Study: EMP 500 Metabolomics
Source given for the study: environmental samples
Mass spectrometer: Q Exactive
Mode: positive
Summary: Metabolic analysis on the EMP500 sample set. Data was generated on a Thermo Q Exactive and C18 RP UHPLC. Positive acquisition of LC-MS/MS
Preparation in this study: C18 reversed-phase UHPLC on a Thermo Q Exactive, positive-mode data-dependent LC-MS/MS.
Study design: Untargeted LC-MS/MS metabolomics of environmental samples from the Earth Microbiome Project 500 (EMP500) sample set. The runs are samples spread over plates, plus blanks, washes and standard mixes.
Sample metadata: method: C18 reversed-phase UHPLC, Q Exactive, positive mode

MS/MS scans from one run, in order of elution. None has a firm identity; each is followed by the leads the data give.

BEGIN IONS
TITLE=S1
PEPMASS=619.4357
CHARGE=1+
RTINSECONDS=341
619.4368 32 precursor
297.1844 45 C20H25O2+
213.1635 18 C16H21+
199.1477 17 C15H19+
185.1322 17 C14H17+
173.0961 72 C12H13O+
171.1171 21 C13H15+
161.1326 17 C12H17+
159.1171 29 C12H15+
157.1015 31 C12H13+
147.1170 31 C11H15+
147.0804 20 C10H11O+
145.1013 100
143.0854 30 C11H11+
133.1012 26 C10H13+
133.0649 32 C9H9O+
131.0854 38
125.0961 21 C8H13O+
121.1012 26 C9H13+
119.0857 35 C9H11+
109.1013 34 C8H13+
107.0856 36 C8H11+
105.0699 59 C8H9+
95.0855 38 C7H11+
93.0697 25 C7H9+
81.0700 56 C6H9+
69.0702 29 C5H9+
67.0546 18 C5H7+
END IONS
Best ion formula, uncertain: C40H59O5+. A better scan would help confirm this. Estimated probability 0.90.

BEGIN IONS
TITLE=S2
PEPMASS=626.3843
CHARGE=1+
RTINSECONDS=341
626.3837 54 precursor
609.3775 18
608.3738 100 C40H50NO4+
590.3641 8 C40H48NO3+
582.3904 3
581.3803 11
580.3800 48 C39H50NO3+
562.3628 3
552.3887 3
486.3004 5 C32H40NO3+
484.2827 8 C32H38NO3+
444.2539 6 C29H34NO3+
END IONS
Best ion formula, uncertain: C40H52NO5+. Estimated probability 0.59.
Ranked candidates for C40H51NO5 [M+H]+: C=C(C)C1C(=O)c2c3c(cc4c5c(n1c24)C1(C)C(CCC2C4(C)CC(OC)OC4CCC21C)C5)C1=CC(C)(C)OC(C)(C)C1C3O 0.06 | C=C(C)C1C(=O)c2c3c(cc4c5c(n1c24)C1(C)C(CCC2C4(C)CCC(O)OC4CCC21C)C5)C1=CC(C)(C)OC(C)(C)C1C3O 0.06 | C=C(C)C1C(=O)c2c3c(cc4c5c(n1c24)C1(C)C(CCC2C(C)(C=CC=O)C(O)CCC21C)C5)C1CC(C)(C)OC(C)(C)C1C3O 0.04 | C=C(C)c1c(O)c2c3c(cc4c5c(n1c42)C1(C)C(CCC2C4(C)CCC(O)OC4CCC21C)C5)C1=CC(C)(C)OC(C)(C)C1C3O 0.03 | other 0.81

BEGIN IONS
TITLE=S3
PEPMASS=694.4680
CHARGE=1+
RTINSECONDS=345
315.1949 22 C20H27O3+
299.1993 100 C20H27O2+
297.1848 95 C20H25O2+
197.1338 24
195.1169 23 C15H15+
185.1326 23 C14H17+
175.1117 38 C12H15O+
173.1329 27 C13H17+
173.0962 45 C12H13O+
169.1010 27 C13H13+
159.1166 34 C12H15+
157.1013 33 C12H13+
147.1167 25 C11H15+
147.0804 30 C10H11O+
145.1014 62
143.0856 49 C11H11+
133.1009 24 C10H13+
131.0856 38
121.1012 33 C9H13+
119.0856 38 C9H11+
109.1011 50 C8H13+
107.0856 44 C8H11+
105.0700 46 C8H9+
95.0856 44 C7H11+
93.0700 40 C7H9+
81.0700 56 C6H9+
69.0702 34 C5H9+
67.0546 22 C5H7+
END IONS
Best ion formula, uncertain: C42H64NO7+. Estimated probability 0.57.

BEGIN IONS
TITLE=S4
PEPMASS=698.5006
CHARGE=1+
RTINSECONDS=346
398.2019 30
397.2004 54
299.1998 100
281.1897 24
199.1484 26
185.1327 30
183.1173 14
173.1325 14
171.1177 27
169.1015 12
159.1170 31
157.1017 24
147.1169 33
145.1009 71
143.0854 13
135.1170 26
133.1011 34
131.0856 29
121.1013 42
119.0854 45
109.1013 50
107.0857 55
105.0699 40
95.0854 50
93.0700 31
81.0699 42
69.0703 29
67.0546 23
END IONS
Small ions: 173.1325 C13H17+, 169.1015 C13H13+, 159.1170 C12H15+, 157.1017 C12H13+, 147.1169 C11H15+, 143.0854 C11H11+, 135.1170 C10H15+, 133.1011 C10H13+, 121.1013 C9H13+, 119.0854 C9H11+, 109.1013 C8H13+, 107.0857 C8H11+, 105.0699 C8H9+, 95.0854 C7H11+, 93.0700 C7H9+, 81.0699 C6H9+, 69.0703 C5H9+, 67.0546 C5H7+. Candidate ion formulas, none certain: C42H68NO7+ (score 0.12, explains 92%). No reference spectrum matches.

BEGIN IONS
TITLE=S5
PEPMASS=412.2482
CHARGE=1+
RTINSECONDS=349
412.2472 100 precursor
356.1858 18 C21H26NO4+
304.1506 4
303.1454 51 C17H21NO4+•
288.1224 5 C16H18NO4+
258.1485 17 C16H20NO2+
123.9192 4
109.1015 22 C8H13+
83.0858 3 C6H11+
END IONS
Best ion formula, uncertain: C25H34NO4+. Estimated probability 0.51.

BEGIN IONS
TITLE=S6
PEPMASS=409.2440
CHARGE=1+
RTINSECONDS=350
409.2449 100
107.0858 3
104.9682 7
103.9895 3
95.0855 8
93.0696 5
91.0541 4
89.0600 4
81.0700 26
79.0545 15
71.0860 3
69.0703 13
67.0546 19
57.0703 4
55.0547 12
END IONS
Small ions: 107.0858 C8H11+, 95.0855 C7H11+, 93.0696 C7H9+, 91.0541 C7H7+, 89.0600 C4H9O2+, 81.0700 C6H9+, 79.0545 C6H7+, 71.0860 C5H11+, 69.0703 C5H9+, 67.0546 C5H7+, 57.0703 C4H9+, 55.0547 C4H7+. Often a marker: 89.0600 (polyethylene glycol unit); isomers are possible. Candidate ion formulas, none certain: C20H33N4O5+ (score 0.47, explains 93%); C19H37O9+ (score 0.19, explains 93%). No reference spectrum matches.

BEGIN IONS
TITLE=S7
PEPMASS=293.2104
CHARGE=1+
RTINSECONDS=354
293.2108 100 precursor
275.2001 9 C18H27O2+
152.1153 7
151.1118 77 C10H15O+
149.0963 2
137.0963 7 C9H13O+
133.1011 3
121.1010 3
109.1011 3
107.0857 4 C8H11+
95.0852 3 C7H11+
81.0700 3
69.0702 3
67.0547 3 C5H7+
END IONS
Ion formula C18H29O3+; adduct and structure open. A better scan would help confirm this. Estimated probability 0.94.

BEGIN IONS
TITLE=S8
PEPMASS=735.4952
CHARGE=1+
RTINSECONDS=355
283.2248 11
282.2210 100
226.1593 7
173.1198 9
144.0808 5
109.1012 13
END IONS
Small ions: 144.0808 C10H10N+, 109.1012 C8H13+. No formula scored well. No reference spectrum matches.

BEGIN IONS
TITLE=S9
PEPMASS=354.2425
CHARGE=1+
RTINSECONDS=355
354.2429 100 precursor
313.3291 9
312.3249 14
308.9008 3
298.1800 7 C19H24NO2+
272.1643 2
246.1460 3
245.1643 2
245.1406 52 C15H19NO2+•
244.1328 7 C15H18NO2+
242.1180 3 C15H16NO2+
237.2918 2
230.1177 3 C14H16NO2+
216.1017 9 C13H14NO2+
204.1019 3 C12H14NO2+
203.0946 2
200.1437 10 C14H18N+
198.1261 2
197.1328 2 C15H17+
195.1170 2 C15H15+
170.0955 2
155.0840 2
116.0708 2
109.1016 12 C8H13+
107.0856 3 C8H11+
103.0752 10 C5H11O2+
95.0856 2
88.0758 3 C4H10NO+
END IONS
Best ion formula, uncertain: C23H32NO2+. Estimated probability 0.66.

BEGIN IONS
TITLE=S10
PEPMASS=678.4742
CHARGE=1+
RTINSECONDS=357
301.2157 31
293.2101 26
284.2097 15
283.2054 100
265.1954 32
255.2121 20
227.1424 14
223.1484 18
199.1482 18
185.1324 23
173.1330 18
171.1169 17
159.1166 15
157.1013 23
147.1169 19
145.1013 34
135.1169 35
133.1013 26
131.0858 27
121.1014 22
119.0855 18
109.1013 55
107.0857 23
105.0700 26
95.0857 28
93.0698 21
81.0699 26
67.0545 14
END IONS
Small ions: 173.1330 C13H17+, 171.1169 C13H15+, 159.1166 C12H15+, 157.1013 C12H13+, 147.1169 C11H15+, 135.1169 C10H15+, 133.1013 C10H13+, 121.1014 C9H13+, 119.0855 C9H11+, 109.1013 C8H13+, 107.0857 C8H11+, 105.0700 C8H9+, 95.0857 C7H11+, 93.0698 C7H9+, 81.0699 C6H9+, 67.0545 C5H7+. No formula scored well. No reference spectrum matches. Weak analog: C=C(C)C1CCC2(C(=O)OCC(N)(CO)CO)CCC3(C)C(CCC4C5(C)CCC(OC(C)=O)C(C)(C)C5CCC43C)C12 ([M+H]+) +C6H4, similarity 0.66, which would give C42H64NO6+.

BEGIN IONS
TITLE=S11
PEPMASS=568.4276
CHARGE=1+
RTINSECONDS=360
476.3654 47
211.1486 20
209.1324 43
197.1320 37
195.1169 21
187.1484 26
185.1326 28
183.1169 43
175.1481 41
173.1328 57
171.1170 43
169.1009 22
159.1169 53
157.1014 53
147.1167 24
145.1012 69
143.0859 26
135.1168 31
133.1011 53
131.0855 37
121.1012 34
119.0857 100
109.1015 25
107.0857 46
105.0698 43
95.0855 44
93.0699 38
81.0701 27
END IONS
Small ions: 173.1328 C13H17+, 171.1170 C13H15+, 169.1009 C13H13+, 159.1169 C12H15+, 157.1014 C12H13+, 147.1167 C11H15+, 143.0859 C11H11+, 135.1168 C10H15+, 133.1011 C10H13+, 121.1012 C9H13+, 119.0857 C9H11+, 109.1015 C8H13+, 107.0857 C8H11+, 105.0698 C8H9+, 95.0855 C7H11+, 93.0699 C7H9+, 81.0701 C6H9+. No formula scored well. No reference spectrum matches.

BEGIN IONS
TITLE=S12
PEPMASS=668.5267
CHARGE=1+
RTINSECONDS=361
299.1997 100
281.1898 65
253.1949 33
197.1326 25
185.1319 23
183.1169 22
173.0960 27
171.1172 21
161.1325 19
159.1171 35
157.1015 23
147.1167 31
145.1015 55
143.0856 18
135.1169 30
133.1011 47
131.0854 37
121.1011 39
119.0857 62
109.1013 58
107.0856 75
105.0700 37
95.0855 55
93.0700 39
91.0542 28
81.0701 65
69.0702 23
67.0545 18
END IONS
Small ions: 171.1172 C13H15+, 161.1325 C12H17+, 159.1171 C12H15+, 157.1015 C12H13+, 147.1167 C11H15+, 143.0856 C11H11+, 135.1169 C10H15+, 133.1011 C10H13+, 121.1011 C9H13+, 119.0857 C9H11+, 109.1013 C8H13+, 107.0856 C8H11+, 105.0700 C8H9+, 95.0855 C7H11+, 93.0700 C7H9+, 91.0542 C7H7+, 81.0701 C6H9+, 69.0702 C5H9+, 67.0545 C5H7+. Often a marker: 91.0542 (benzyl or tropylium); isomers are possible. Candidate ion formulas, none certain: C42H70NO5+ (score 0.19, explains 100%). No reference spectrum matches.

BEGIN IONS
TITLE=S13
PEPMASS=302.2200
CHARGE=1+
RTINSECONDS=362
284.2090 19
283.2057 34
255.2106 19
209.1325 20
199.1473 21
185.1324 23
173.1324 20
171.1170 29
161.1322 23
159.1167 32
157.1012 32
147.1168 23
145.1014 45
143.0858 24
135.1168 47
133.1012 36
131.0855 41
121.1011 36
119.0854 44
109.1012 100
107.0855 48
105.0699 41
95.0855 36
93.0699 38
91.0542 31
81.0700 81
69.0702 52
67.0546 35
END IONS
Neutral losses: H2O to 284.2090. Small ions: 161.1322 C12H17+, 147.1168 C11H15+, 135.1168 C10H15+, 133.1012 C10H13+, 121.1011 C9H13+, 119.0854 C9H11+, 109.1012 C8H13+, 107.0855 C8H11+, 105.0699 C8H9+, 95.0855 C7H11+, 93.0699 C7H9+, 91.0542 C7H7+, 81.0700 C6H9+, 69.0702 C5H9+, 67.0546 C5H7+. Often a marker: 91.0542 (benzyl or tropylium); isomers are possible. No formula scored well. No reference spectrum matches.

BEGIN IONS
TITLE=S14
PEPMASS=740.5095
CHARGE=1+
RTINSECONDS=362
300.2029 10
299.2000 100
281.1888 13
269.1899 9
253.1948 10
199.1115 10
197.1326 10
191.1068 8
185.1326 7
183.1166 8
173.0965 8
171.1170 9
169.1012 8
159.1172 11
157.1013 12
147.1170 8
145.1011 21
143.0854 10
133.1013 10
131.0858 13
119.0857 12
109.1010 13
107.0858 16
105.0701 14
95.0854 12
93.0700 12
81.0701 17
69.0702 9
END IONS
Candidate ion formulas, none certain: C44H70NO8+ (score 0.50, explains 96%). If C44H70NO8+: fragments: 299.2000 C20H27O2+, 281.1888 C20H25O+, 269.1899 C19H25O+, 253.1948 C19H25+, 199.1115 C14H15O+, 197.1326 C15H17+, 191.1068 C12H15O2+, 185.1326 C14H17+, 183.1166 C14H15+, 173.0965 C12H13O+, 171.1170 C13H15+, 169.1012 C13H13+, 159.1172 C12H15+, 157.1013 C12H13+, 147.1170 C11H15+, 143.0854 C11H11+, 133.1013 C10H13+, 119.0857 C9H11+, 109.1010 C8H13+, 107.0858 C8H11+, 105.0701 C8H9+, 95.0854 C7H11+, 93.0700 C7H9+, 81.0701 C6H9+, 69.0702 C5H9+. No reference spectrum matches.

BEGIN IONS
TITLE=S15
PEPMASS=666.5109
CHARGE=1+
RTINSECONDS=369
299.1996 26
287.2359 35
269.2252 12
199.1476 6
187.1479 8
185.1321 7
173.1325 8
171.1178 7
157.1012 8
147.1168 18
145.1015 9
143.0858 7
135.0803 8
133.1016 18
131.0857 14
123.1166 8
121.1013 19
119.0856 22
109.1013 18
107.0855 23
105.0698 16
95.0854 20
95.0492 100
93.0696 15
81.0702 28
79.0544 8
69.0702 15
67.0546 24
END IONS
Small ions: 173.1325 C13H17+, 157.1012 C12H13+, 147.1168 C11H15+, 143.0858 C11H11+, 135.0803 C9H11O+, 133.1016 C10H13+, 123.1166 C9H15+, 121.1013 C9H13+, 119.0856 C9H11+, 109.1013 C8H13+, 107.0855 C8H11+, 105.0698 C8H9+, 95.0854 C7H11+, 95.0492 C6H7O+, 93.0696 C7H9+, 81.0702 C6H9+, 79.0544 C6H7+, 69.0702 C5H9+, 67.0546 C5H7+. Candidate ion formulas, none certain: C42H68NO5+ (score 0.21, explains 96%); C35H72NO10+ (score 0.20, explains 96%). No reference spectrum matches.
